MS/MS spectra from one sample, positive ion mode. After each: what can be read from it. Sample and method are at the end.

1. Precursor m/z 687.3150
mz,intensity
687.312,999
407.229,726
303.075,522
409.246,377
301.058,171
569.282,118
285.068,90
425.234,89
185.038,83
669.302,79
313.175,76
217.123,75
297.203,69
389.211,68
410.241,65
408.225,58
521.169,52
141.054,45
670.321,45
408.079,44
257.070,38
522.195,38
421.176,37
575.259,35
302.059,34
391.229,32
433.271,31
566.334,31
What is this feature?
Losses from the precursor: H2O to 669.302. Tentative formulas, best first: C33H48N2NaO12+, score 0.51. The first would be C33H48N2O12 as [M+Na]+. If C33H48N2NaO12+: fragment formulas: 669.302 C33H46N2NaO11+, 575.259 C27H40N2NaO10+, 566.334 C30H48NO9+, 421.176 C22H26N2NaO5+, 410.241 C18H36NO9+, 409.246 C19H37O9+, 313.175 C13H26N2NaO5+, 303.075 C16H12N2NaO3+, 301.058 C12H13O9+, 257.070 C15H10N2NaO+, 217.123 C14H17O2+. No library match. RT 103 s.

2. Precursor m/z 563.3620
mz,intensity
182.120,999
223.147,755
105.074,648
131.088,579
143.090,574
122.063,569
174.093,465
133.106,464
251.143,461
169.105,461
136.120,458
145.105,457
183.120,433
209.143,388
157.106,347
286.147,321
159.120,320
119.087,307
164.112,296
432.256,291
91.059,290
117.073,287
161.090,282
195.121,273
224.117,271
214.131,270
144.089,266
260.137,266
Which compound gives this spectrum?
Best ion formula, uncertain: C32H51O8+. A better scan would help confirm this. Much of the strong signal is not assigned to this ion. RT 97 s.

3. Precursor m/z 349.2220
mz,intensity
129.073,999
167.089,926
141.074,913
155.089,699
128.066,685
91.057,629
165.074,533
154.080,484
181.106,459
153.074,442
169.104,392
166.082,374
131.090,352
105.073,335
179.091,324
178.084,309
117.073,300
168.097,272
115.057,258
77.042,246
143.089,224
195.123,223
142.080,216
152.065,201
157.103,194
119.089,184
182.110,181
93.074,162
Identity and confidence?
Low-mass fragments fit 157.103 C12H13+. No confident formula. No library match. RT 93 s.

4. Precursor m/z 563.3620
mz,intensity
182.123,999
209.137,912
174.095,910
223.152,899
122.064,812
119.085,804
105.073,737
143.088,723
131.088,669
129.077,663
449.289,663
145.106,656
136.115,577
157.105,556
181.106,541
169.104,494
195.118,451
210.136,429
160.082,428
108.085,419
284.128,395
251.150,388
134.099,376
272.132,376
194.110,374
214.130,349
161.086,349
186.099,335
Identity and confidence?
Best ion formula, uncertain: C32H51O8+. A better scan would help confirm this. Much of the strong signal is not assigned to this ion. RT 97 s.

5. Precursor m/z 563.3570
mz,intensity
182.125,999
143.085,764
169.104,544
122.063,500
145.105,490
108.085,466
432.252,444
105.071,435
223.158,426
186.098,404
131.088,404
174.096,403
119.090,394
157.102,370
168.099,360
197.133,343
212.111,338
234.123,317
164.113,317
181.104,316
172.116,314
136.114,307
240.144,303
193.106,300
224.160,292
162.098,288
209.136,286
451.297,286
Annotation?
Low-mass fragments fit 157.102 C12H13+. No confident formula. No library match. RT 99 s.

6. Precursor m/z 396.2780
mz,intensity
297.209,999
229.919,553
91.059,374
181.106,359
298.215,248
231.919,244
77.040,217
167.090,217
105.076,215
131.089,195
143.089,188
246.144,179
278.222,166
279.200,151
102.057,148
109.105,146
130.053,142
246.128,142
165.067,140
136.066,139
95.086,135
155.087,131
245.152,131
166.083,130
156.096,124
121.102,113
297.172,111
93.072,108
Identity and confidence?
Best ion formula, uncertain: C22H38NO5+. RT 105 s.

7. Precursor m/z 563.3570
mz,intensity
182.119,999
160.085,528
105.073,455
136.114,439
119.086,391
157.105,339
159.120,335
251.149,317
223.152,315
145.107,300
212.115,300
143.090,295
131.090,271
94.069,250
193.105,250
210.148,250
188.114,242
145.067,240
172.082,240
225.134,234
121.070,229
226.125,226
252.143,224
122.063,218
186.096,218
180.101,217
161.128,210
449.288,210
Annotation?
Low-mass fragments fit 119.086 C9H11+. No confident formula. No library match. RT 92 s.

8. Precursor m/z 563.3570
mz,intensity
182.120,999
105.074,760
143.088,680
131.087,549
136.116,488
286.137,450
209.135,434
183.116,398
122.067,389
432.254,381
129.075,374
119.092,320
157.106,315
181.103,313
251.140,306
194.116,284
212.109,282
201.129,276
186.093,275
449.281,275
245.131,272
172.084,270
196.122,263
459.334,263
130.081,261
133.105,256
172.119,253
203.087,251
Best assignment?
Low-mass fragments fit 131.087 C10H11+. No confident formula. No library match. RT 94 s.

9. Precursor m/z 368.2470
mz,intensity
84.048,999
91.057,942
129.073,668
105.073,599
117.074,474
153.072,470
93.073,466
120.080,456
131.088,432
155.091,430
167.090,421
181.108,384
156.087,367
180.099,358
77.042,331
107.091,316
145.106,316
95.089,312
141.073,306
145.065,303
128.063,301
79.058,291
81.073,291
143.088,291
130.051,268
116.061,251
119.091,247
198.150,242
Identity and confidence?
Best ion formula, uncertain: C20H34NO5+. Much of the strong signal is not assigned to this ion. RT 113 s.

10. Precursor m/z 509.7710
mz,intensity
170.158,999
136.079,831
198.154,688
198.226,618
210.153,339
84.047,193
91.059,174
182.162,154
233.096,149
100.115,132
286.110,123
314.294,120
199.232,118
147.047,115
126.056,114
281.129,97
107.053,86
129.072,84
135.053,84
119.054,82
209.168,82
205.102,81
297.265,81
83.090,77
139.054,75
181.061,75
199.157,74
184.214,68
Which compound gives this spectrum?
Low-mass fragments fit 126.056 C6H8NO2+. No confident formula. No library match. RT 93 s.

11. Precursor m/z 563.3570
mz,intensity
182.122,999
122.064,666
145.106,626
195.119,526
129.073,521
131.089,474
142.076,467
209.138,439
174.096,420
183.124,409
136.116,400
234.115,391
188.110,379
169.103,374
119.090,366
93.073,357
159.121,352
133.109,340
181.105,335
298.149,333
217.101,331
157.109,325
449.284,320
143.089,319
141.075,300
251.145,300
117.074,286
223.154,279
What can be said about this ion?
Low-mass fragments fit 169.103 C13H13+, 157.109 C6H13N4O+. No confident formula. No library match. RT 96 s.

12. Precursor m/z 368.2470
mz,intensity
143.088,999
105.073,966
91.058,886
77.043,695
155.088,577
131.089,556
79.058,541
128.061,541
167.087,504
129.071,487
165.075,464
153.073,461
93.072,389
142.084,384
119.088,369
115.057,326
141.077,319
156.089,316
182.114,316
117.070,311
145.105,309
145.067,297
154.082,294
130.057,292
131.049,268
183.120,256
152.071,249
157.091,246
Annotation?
Best ion formula, uncertain: C20H34NO5+. A better scan would help confirm this. Much of the strong signal is not assigned to this ion. RT 108 s.

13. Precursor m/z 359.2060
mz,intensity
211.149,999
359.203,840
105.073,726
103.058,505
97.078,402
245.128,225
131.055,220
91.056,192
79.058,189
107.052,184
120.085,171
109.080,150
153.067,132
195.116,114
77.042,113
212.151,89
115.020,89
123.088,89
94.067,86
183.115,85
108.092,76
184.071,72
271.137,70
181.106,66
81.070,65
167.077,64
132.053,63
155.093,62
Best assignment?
Low-mass fragments fit 153.067 C7H9N2O2+, 81.070 C6H9+. No confident formula. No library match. RT 105 s.

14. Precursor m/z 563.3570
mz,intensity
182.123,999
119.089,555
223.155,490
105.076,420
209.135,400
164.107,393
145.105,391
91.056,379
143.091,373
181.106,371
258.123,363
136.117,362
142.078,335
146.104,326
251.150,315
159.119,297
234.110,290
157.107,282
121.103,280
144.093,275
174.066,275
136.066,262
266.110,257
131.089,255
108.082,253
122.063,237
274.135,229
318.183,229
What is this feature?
Low-mass fragments fit 121.103 C9H13+, 108.082 C7H10N+. No confident formula. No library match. RT 95 s.

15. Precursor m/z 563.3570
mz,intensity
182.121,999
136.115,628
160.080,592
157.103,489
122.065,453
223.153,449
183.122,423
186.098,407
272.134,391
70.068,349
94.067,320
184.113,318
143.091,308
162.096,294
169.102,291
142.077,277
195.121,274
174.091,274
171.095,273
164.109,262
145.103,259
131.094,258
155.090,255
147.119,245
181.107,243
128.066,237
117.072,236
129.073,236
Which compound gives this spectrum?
Low-mass fragments fit 169.102 C13H13+, 164.109 C10H14NO+, 157.103 C12H13+. No confident formula. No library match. RT 100 s.

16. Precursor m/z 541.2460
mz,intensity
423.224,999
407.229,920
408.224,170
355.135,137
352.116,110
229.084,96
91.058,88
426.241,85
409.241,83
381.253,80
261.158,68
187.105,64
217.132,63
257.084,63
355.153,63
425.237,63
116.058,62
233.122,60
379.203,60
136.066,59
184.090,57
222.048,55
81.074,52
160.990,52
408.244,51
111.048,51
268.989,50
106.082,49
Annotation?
Best ion formula, uncertain: C28H38NaO9+. A better scan would help confirm this. RT 106 s.

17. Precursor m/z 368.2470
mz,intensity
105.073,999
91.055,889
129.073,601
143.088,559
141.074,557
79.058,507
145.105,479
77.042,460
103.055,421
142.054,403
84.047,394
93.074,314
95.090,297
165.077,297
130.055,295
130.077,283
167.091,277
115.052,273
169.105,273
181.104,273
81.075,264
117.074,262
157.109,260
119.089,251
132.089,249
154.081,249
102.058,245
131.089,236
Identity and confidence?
Ion formula C20H34NO5+; adduct and structure open. Much of the strong signal is not assigned to this ion. RT 111 s.

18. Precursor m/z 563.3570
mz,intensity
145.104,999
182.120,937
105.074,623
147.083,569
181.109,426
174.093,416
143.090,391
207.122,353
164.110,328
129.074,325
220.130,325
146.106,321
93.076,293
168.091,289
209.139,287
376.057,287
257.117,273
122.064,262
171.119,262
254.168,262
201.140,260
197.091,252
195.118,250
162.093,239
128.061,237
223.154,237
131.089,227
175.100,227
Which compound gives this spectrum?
No confident formula. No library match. RT 102 s.

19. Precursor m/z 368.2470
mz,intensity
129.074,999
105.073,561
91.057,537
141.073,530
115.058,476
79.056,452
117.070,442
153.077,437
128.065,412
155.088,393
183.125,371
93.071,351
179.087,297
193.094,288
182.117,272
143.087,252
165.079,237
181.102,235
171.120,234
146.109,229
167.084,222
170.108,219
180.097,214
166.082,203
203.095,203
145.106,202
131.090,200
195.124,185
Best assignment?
Best ion formula, uncertain: C20H34NO5+. RT 108 s.

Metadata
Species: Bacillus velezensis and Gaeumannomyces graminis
MS platform: Xevo G2 Q-Tof
Preparation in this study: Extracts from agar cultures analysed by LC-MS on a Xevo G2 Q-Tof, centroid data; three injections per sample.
Setting: interaction zone
Treatment: co-culture with G. graminis
Data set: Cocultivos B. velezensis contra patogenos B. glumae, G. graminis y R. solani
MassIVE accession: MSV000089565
